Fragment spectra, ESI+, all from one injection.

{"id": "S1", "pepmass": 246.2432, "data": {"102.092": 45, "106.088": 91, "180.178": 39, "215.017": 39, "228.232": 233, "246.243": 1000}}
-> Ion formula C14H32NO2+; adduct and structure open. (p = 1.00). Eluted at 275 s.
Structure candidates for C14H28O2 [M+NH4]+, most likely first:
Myristic acid, CCCCCCCCCCCCCC(=O)O, p=30%
other, p=70%
Peak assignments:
102.092 C5H12NO+
106.088 C4H12NO2+
228.232 C14H30NO+ (H2O lost)
246.243 C14H32NO2+ (precursor)

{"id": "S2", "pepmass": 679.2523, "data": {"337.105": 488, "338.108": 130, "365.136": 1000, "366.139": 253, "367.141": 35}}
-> Formula candidates: C40H39O10+ (score 0.17, explains 97%). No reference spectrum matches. Eluted at 418 s.

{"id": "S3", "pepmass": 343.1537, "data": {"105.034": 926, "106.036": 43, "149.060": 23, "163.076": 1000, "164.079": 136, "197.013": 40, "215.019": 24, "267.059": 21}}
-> [M+H]+ of C20H22O5; best candidate, uncertain: Di(propylene glycol) dibenzoate, CC(COCC(C)OC(=O)c1ccccc1)OC(=O)c1ccccc1. Likely class: Benzene and substituted derivatives. (p = 0.61). Eluted at 235 s.
Structure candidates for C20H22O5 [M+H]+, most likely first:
Di(propylene glycol) dibenzoate, CC(COCC(C)OC(=O)c1ccccc1)OC(=O)c1ccccc1, p=61%
2-(2-benzoyloxypropoxy)propyl benzoate, CC(COC(=O)c1ccccc1)OCC(C)OC(=O)c1ccccc1, p=11%
3-(3-benzoyloxypropoxy)propyl benzoate, O=C(OCCCOCCCOC(=O)c1ccccc1)c1ccccc1, p=10%
2-(1-benzoyloxypropan-2-yloxy)propyl benzoate, CC(COC(=O)c1ccccc1)OC(C)COC(=O)c1ccccc1, p=9%
other, p=9%
Peak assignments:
105.034 C7H5O+
163.076 C10H11O2+

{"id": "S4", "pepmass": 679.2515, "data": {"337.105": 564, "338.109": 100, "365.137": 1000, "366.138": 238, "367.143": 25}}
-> Formula candidates: C40H39O10+ (score 0.12, explains 96%). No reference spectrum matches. Eluted at 258 s.

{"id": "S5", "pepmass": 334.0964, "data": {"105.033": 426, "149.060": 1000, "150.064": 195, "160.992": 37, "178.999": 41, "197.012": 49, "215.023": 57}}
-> Formula candidates: C11H21NNaO7S+ (score 0.14, explains 100%). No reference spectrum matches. Eluted at 470 s.

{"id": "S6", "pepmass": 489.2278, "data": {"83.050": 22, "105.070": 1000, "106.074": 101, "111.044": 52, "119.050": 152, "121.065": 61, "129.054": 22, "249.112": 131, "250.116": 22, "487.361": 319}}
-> Best ion formula, uncertain: C30H33O6+. This ion alone may not settle the call. (p = 0.81). Eluted at 460 s.
Peak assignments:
105.070 C8H9+
111.044 C6H7O2+
119.050 C8H7O+
121.065 C8H9O+
249.112 C14H17O4+

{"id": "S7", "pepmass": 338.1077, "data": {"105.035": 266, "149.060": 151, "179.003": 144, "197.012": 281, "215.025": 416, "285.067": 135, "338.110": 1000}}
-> Best ion formula, uncertain: C18H18NaO5+. The selected precursor is its M+1 isotope peak. Eluted at 279 s.

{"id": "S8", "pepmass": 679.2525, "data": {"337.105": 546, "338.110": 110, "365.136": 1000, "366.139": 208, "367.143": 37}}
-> C38H40NaO10+; most likely C19H20O5 as [2M+Na]+. No structure assigned. Likely class: Benzene and substituted derivatives. This ion alone may not settle the call. (p = 0.85). Eluted at 386 s.

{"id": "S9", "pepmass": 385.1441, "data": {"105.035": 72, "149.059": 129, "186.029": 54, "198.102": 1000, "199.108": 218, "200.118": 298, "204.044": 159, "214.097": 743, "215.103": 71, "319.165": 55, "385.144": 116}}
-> C18H21N6O2S+; most likely C18H20N6O2S as [M+H]+. No structure assigned. Likely class: Benzene and substituted derivatives. (p = 0.95). Eluted at 267 s.
Structure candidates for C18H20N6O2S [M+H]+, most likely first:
Cc1cc(C)nc(Nc2ccc(S(=O)(=O)Nc3nc(C)cc(C)n3)cc2)n1 (in silico), p=23%
other, p=77%
Peak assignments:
200.118 C12H14N3+
214.097 C12H12N3O+
319.165 C18H19N6+ (H2O2S lost)
385.144 C18H21N6O2S+ (precursor)

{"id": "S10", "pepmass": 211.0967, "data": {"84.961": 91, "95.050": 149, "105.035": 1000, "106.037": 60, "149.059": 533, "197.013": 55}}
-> Likely 2-(2-Hydroxyethoxy)ethyl benzoate, O=C(OCCOCCO)c1ccccc1 (C11H14O4, [M+H]+). (p = 0.74). Eluted at 331 s.
Structure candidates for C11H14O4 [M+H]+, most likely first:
2-(2-Hydroxyethoxy)ethyl benzoate, O=C(OCCOCCO)c1ccccc1, p=74%
other, p=26%
Peak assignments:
95.050 C6H7O+
105.035 C7H5O+ benzoyl
149.059 C9H9O2+ (*CCOC(=O)c1ccccc1)

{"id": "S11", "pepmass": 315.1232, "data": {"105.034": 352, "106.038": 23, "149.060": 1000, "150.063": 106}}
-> [M+H]+ of C18H18O5; best candidate, uncertain: Diethylene glycol dibenzoate, O=C(OCCOCCOC(=O)c1ccccc1)c1ccccc1. (p = 0.56). Eluted at 286 s.
Structure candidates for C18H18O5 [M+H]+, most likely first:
Diethylene glycol dibenzoate, O=C(OCCOCCOC(=O)c1ccccc1)c1ccccc1, p=56%
other, p=44%
Peak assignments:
105.034 C7H5O+
149.060 C9H9O2+

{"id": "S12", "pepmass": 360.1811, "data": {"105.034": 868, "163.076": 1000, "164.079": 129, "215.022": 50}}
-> [M+NH4]+ of C20H22O5; best candidate, uncertain: Di(propylene glycol) dibenzoate, CC(COCC(C)OC(=O)c1ccccc1)OC(=O)c1ccccc1. Likely class: Benzene and substituted derivatives. (p = 0.63). Eluted at 318 s.
Structure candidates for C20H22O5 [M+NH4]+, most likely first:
Di(propylene glycol) dibenzoate, CC(COCC(C)OC(=O)c1ccccc1)OC(=O)c1ccccc1, p=63%
2-(2-benzoyloxypropoxy)propyl benzoate, CC(COC(=O)c1ccccc1)OCC(C)OC(=O)c1ccccc1, p=14%
2-(1-benzoyloxypropan-2-yloxy)propyl benzoate, CC(COC(=O)c1ccccc1)OC(C)COC(=O)c1ccccc1, p=6%
3-(3-benzoyloxypropoxy)propyl benzoate, O=C(OCCCOCCCOC(=O)c1ccccc1)c1ccccc1, p=4%
other, p=13%
Peak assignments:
105.034 C7H5O+
163.076 C10H11O2+

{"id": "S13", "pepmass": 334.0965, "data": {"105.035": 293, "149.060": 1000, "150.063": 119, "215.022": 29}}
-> No formula scored well. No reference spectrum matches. Eluted at 306 s.

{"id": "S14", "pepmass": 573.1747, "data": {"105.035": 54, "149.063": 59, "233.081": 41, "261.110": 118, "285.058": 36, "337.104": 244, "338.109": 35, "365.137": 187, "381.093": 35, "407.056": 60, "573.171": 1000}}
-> C30H30NaO10+; most likely C30H30O10 as [M+Na]+. No structure assigned. This scan alone may not settle the call. (p = 0.71). Eluted at 402 s.
Structure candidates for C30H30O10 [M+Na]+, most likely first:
O=C(OCCOCCOC(=O)c1ccccc1C(=O)OCCOCCOC(=O)c1ccccc1)c1ccccc1 (in silico), p=13%
other, p=87%
Peak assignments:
105.035 C7H5O+
573.171 C30H30NaO10+ (precursor)

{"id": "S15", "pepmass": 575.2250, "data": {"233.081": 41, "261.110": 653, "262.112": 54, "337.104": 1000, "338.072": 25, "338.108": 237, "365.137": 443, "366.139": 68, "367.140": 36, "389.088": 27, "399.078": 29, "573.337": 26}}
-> Best ion formula, uncertain: C31H36NaO9+. (p = 0.60). Eluted at 278 s.

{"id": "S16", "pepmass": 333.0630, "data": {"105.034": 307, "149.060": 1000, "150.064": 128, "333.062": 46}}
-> Likely Sulfadimethoxine, COc1cc(NS(=O)(=O)c2ccc(N)cc2)nc(OC)n1 (C12H14N4O4S, [M+Na]+). This ion alone may not settle the call. (p = 0.74). Eluted at 232 s.
Peak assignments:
105.034 C7H5O+
149.060 C9H9O2+
333.062 C12H14N4NaO4S+ (precursor)

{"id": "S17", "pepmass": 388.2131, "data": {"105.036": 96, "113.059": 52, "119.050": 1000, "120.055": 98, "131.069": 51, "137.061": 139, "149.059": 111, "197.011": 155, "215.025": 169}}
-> Best ion formula, uncertain: C22H30NO5+. (p = 0.50). Eluted at 352 s.
Structure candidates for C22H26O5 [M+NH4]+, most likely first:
3-[3-(4-methylbenzoyl)oxypropoxy]propyl 4-methylbenzoate, Cc1ccc(C(=O)OCCCOCCCOC(=O)c2ccc(C)cc2)cc1, p=11%
other, p=89%
Peak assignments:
113.059 C6H9O2+
119.050 C8H7O+
131.069 C6H11O3+
137.061 C8H9O2+
149.059 C9H9O2+

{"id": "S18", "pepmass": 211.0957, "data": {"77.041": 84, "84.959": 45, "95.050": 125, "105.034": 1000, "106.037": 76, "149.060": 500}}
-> Likely 2-(2-Hydroxyethoxy)ethyl benzoate, O=C(OCCOCCO)c1ccccc1 (C11H14O4, [M+H]+). Likely class: Benzene and substituted derivatives. (p = 0.74). Eluted at 242 s.
Structure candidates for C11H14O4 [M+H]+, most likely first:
2-(2-Hydroxyethoxy)ethyl benzoate, O=C(OCCOCCO)c1ccccc1, p=74%
other, p=26%
Peak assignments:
95.050 C6H7O+
105.034 C7H5O+ benzoyl
149.060 C9H9O2+ (*CCOC(=O)c1ccccc1)

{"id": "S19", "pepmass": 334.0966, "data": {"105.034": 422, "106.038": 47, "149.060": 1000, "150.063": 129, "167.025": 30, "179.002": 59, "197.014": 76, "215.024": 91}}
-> No formula scored well. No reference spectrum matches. Eluted at 426 s.

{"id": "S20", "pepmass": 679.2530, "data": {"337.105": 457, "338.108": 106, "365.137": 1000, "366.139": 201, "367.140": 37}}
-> Formula candidates: C40H39O10+ (score 0.13, explains 100%). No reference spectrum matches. Eluted at 354 s.

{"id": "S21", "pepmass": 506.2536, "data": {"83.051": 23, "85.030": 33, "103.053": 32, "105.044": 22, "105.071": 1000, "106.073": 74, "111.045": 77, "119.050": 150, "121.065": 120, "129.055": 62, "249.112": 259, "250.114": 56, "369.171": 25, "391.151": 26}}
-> Tentatively Cc1ccc(C2OCC(C3OC(c4ccc(C)cc4)OC4COC(c5ccc(C)cc5)OC43)O2)cc1 or a related isomer (C30H32O6, [M+NH4]+). (p = 0.51). Eluted at 461 s.
Structure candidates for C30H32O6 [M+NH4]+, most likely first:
Cc1ccc(C2OCC(C3OC(c4ccc(C)cc4)OC4COC(c5ccc(C)cc5)OC43)O2)cc1, p=19%
other, p=81%
Peak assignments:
105.071 C8H9+
111.045 C6H7O2+
119.050 C8H7O+
121.065 C8H9O+
129.055 C6H9O3+
249.112 C14H17O4+

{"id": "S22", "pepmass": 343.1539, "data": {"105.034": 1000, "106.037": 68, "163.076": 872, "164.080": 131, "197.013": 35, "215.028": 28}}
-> [M+H]+ of C20H22O5; best candidate, uncertain: Di(propylene glycol) dibenzoate, CC(COCC(C)OC(=O)c1ccccc1)OC(=O)c1ccccc1. Likely class: Benzene and substituted derivatives. (p = 0.61). Eluted at 268 s.
Structure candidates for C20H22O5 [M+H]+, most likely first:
Di(propylene glycol) dibenzoate, CC(COCC(C)OC(=O)c1ccccc1)OC(=O)c1ccccc1, p=61%
2-(2-benzoyloxypropoxy)propyl benzoate, CC(COC(=O)c1ccccc1)OCC(C)OC(=O)c1ccccc1, p=11%
3-(3-benzoyloxypropoxy)propyl benzoate, O=C(OCCCOCCCOC(=O)c1ccccc1)c1ccccc1, p=10%
2-(1-benzoyloxypropan-2-yloxy)propyl benzoate, CC(COC(=O)c1ccccc1)OC(C)COC(=O)c1ccccc1, p=9%
other, p=9%
Peak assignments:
105.034 C7H5O+
163.076 C10H11O2+

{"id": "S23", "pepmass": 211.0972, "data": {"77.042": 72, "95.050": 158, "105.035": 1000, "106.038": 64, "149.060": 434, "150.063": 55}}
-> Likely 2-(2-Hydroxyethoxy)ethyl benzoate, O=C(OCCOCCO)c1ccccc1 (C11H14O4, [M+H]+). Likely class: Benzene and substituted derivatives. (p = 0.75). Eluted at 289 s.
Structure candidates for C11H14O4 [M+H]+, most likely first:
2-(2-Hydroxyethoxy)ethyl benzoate, O=C(OCCOCCO)c1ccccc1, p=75%
other, p=25%
Peak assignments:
95.050 C6H7O+
105.035 C7H5O+ benzoyl
149.060 C9H9O2+ (*CCOC(=O)c1ccccc1)

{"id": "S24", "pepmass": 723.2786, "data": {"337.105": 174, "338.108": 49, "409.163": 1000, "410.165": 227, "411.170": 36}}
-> Formula candidates: C42H43O11+ (score 0.18, explains 100%). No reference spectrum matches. Eluted at 323 s.

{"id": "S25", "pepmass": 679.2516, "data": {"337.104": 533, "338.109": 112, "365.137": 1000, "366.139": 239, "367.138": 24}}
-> Formula candidates: C40H39O10+ (score 0.14, explains 100%). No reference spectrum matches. Eluted at 451 s.

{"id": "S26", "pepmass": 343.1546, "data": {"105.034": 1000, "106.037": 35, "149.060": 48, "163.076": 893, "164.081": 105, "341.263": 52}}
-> [M+H]+ of C20H22O5; best candidate, uncertain: Di(propylene glycol) dibenzoate, CC(COCC(C)OC(=O)c1ccccc1)OC(=O)c1ccccc1. Likely class: Benzene and substituted derivatives. (p = 0.61). Eluted at 464 s.
Structure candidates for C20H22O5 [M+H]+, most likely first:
Di(propylene glycol) dibenzoate, CC(COCC(C)OC(=O)c1ccccc1)OC(=O)c1ccccc1, p=61%
2-(2-benzoyloxypropoxy)propyl benzoate, CC(COC(=O)c1ccccc1)OCC(C)OC(=O)c1ccccc1, p=11%
3-(3-benzoyloxypropoxy)propyl benzoate, O=C(OCCCOCCCOC(=O)c1ccccc1)c1ccccc1, p=10%
2-(1-benzoyloxypropan-2-yloxy)propyl benzoate, CC(COC(=O)c1ccccc1)OC(C)COC(=O)c1ccccc1, p=9%
other, p=9%
Peak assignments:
105.034 C7H5O+
149.060 C9H9O2+
163.076 C10H11O2+

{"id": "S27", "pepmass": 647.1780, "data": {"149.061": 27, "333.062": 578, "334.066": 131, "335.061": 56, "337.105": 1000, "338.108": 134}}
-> Formula candidates: C27H35O18+ (score 0.17, explains 100%); C34H31O13+ (score 0.14, explains 100%). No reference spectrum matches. Eluted at 233 s.

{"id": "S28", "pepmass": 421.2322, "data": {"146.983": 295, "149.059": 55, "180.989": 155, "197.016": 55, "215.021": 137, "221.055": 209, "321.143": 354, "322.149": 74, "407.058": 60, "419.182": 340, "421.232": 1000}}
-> Likely Tri(butoxyethyl)phosphate, CCCCOCCOP(=O)(OCCOCCCC)OCCOCCCC (C18H39O7P, [M+Na]+). Likely class: Organic phosphoric acids and derivatives. This scan alone may not settle the call. (p = 0.80). Eluted at 408 s.
Structure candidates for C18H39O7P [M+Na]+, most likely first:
Tri(butoxyethyl)phosphate, CCCCOCCOP(=O)(OCCOCCCC)OCCOCCCC, p=80%
tris[2-(2-methylpropoxy)ethyl] phosphate, CC(C)COCCOP(=O)(OCCOCC(C)C)OCCOCC(C)C, p=3%
other, p=17%
Peak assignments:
321.143 C12H27NaO6P+
421.232 C18H39NaO7P+ (precursor)

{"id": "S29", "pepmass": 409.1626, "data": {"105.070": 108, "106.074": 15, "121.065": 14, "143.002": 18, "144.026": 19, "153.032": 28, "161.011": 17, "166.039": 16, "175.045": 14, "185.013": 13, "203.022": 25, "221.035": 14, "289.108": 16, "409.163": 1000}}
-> Best ion formula, uncertain: C22H26NaO6+. This scan alone may not settle the call. (p = 0.72). Eluted at 319 s.
Peak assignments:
105.070 C8H9+
121.065 C8H9O+
409.163 C22H26NaO6+ (precursor)

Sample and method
Mass spectrometer: maXis
Run type: blank
Method: C18 RP-UPLC maXis Impact positive mode
Repository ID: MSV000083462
